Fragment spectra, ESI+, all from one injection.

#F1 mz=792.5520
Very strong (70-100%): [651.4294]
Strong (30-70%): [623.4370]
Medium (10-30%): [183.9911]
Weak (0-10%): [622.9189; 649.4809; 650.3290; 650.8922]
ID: Best ion formula, uncertain: C45H79NO8P+. Another ion of the same compound would help confirm this. (p = 0.61). Observed at 736 s.

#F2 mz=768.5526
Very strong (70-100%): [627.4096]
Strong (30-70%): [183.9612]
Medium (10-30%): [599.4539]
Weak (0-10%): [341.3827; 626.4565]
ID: Best ion formula, uncertain: C43H79NO8P+. A better scan would help confirm this. Much of the strong signal is not assigned to this ion. Observed at 741 s.

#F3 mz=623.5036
Very strong (70-100%): [313.2145 [C21H29O2+]]
Medium (10-30%): [155.0818; 157.0612; 167.0355 [C8H7O4+]; 169.0275; 171.0191; 173.1169 [C9H17O3+]; 181.0466; 183.1202; 185.0351; 197.0052; 199.0614; 209.0408; 211.1149; 213.0360; 223.0981 [C12H15O4+]; 239.0978; 367.2628 [C25H35O2+]]
ID: Best ion formula, uncertain: C41H67O4+. Observed at 744 s.

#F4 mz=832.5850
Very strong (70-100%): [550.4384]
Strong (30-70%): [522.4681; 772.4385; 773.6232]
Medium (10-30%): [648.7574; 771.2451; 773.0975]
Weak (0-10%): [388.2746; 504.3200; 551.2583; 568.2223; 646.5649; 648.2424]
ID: A weak lead: PC 38:4, C46H84NO8P, [M+Na]+. Another ion of the same compound would help confirm this. (p = 0.68). Observed at 785 s.

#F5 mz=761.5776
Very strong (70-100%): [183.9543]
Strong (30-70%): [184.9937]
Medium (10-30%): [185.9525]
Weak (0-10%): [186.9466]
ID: Best ion formula, uncertain: C41H82N2O8P+. Observed at 813 s.

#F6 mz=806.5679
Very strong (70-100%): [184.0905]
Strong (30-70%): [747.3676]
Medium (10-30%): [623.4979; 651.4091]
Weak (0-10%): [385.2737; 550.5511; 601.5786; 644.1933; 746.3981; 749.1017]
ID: Best ion formula, uncertain: C44H82NNaO8P+. Much of the strong signal is not assigned to this ion. Observed at 846 s.

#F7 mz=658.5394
Very strong (70-100%): [313.2344 [C18H33O4+]]
Strong (30-70%): [641.4480]
Medium (10-30%): [293.1902 [C21H25O+]; 311.1426; 385.1794; 623.5234]
Weak (0-10%): [203.1454; 211.1910; 223.1345; 237.2416; 243.2437; 255.2046; 337.2683; 358.1139; 555.6146; 640.5081]
ID: Best ion formula, uncertain: C41H72NO5+. Observed at 851 s.

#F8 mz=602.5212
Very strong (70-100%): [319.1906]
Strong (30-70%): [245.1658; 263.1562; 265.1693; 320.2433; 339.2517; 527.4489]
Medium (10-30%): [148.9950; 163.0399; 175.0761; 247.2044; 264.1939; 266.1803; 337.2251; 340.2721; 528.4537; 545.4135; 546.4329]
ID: Best ion formula, uncertain: C39H69O4+. The selected precursor is its M+1 isotope peak. Observed at 883 s.

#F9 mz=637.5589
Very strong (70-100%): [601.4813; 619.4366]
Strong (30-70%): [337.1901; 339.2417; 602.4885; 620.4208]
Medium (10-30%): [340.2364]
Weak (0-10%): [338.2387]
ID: Best ion formula, uncertain: C39H74NO5+. The selected precursor is its M+1 isotope peak. Observed at 889 s.

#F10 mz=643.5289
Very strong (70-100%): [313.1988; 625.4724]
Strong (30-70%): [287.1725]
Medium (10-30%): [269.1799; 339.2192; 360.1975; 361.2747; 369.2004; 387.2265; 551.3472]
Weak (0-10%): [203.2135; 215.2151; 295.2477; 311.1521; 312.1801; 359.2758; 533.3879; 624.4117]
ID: Best ion formula, uncertain: C39H72NaO5+. Another ion of the same compound would help confirm this. Much of the strong signal is not assigned to this ion. Observed at 896 s.

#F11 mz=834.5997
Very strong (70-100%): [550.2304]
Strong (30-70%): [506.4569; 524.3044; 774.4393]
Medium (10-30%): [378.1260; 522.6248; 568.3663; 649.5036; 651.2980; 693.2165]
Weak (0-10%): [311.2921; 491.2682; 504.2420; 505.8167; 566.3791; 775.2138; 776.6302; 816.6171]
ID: Best ion formula, uncertain: C46H86NNaO8P+. Another ion of the same compound would help confirm this. Much of the strong signal is not assigned to this ion. Observed at 897 s.

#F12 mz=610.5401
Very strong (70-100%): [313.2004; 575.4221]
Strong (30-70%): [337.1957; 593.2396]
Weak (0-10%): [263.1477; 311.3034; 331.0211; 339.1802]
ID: Best ion formula, uncertain: C37H72NO5+. Much of the strong signal is not assigned to this ion. Observed at 916 s.

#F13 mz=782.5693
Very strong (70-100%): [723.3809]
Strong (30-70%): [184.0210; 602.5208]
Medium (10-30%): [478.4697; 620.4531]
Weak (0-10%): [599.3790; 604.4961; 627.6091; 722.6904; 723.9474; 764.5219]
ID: Best ion formula, uncertain: C44H81NO8P+. A better scan would help confirm this. Observed at 934 s.

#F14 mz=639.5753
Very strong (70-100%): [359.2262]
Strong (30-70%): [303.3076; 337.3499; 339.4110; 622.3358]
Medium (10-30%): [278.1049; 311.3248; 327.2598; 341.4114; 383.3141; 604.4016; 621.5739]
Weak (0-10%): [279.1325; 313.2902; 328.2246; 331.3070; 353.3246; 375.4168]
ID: Best ion formula, uncertain: C39H76NO5+. The selected precursor is its M+1 isotope peak. Observed at 944 s.

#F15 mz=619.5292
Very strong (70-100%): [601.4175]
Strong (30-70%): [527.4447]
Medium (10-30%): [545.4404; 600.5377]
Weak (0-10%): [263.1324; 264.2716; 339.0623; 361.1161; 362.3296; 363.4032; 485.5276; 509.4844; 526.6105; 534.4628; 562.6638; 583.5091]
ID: Best ion formula, uncertain: C39H71O5+. Another ion of the same compound would help confirm this. Much of the strong signal is not assigned to this ion. Observed at 948 s.

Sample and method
Sample origin: Mus musculus
Acquired on: LTQ-FT Thermo Scientific
Study design: Lipid droplets were isolated from hepatocytes of mice that were fed normal chow, fasted, or fed a high-fat diet. Lipidomic profiles of triacylglycerols and phospholipids were compared to see how nutritional stress changes the lipid droplet lipidome.
Material: hepatocyte lipid droplets
Genotype: wild type
Treatment: fasted, normal chow diet
Method: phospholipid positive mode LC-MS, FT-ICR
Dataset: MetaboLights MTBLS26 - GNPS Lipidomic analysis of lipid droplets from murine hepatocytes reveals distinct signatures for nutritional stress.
